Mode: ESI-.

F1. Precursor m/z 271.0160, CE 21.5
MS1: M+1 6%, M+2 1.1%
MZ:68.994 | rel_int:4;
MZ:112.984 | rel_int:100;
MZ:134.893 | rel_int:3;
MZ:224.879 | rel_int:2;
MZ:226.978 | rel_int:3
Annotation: Likely inorganic or metal-containing ion. Estimated probability 0.80. RT = 29.0 min

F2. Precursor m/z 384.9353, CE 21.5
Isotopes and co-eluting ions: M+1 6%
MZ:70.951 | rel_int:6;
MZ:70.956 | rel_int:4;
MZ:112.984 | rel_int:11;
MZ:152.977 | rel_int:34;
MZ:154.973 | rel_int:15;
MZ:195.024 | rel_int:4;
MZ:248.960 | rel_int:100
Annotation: Likely inorganic or metal-containing ion. Estimated probability 0.80. RT = 29.0 min

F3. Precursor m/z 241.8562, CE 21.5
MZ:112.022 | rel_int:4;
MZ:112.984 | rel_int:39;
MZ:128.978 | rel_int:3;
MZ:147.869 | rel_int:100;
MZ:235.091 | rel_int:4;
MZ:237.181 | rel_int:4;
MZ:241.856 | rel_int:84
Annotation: Likely inorganic or metal-containing ion. This scan alone may not settle the call. Estimated probability 0.78. RT = 29.0 min

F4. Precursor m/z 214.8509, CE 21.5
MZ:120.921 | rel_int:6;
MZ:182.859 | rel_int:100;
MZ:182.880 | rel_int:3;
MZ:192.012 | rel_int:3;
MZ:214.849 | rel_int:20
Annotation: Likely inorganic or metal-containing ion. Estimated probability 0.65. The spectrum may be mixed. RT = 29.0 min

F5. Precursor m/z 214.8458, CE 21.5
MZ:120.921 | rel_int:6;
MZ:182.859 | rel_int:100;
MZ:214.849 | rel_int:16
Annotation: Likely inorganic or metal-containing ion. This scan alone may not settle the call. Estimated probability 0.78. The spectrum may be mixed. RT = 29.0 min

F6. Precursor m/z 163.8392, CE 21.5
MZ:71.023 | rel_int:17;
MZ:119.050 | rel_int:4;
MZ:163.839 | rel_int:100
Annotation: Likely inorganic or metal-containing ion. This scan alone may not settle the call. Estimated probability 0.78. RT = 29.0 min

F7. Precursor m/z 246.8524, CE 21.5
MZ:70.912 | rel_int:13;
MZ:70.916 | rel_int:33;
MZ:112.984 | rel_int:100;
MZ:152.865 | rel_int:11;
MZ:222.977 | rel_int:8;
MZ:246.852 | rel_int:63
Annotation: Likely inorganic or metal-containing ion. Estimated probability 0.80. RT = 29.0 min

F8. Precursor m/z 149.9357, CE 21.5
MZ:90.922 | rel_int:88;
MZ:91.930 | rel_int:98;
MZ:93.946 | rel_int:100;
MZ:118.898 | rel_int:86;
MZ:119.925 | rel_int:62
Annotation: Likely inorganic or metal-containing ion. Estimated probability 0.80. RT = 29.0 min

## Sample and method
Species: Solanum lycopersicum
Mass spectrometer: Thermo Q Exactive Plus Orbitrap
Study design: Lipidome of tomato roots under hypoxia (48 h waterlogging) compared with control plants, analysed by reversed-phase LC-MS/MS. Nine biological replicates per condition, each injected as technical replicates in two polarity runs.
Material: roots
Extract: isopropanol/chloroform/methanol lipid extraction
Strain: Moneymaker
Treatment: hypoxia (48 h waterlogging)
Method: C30 reversed phase, negative mode
Study: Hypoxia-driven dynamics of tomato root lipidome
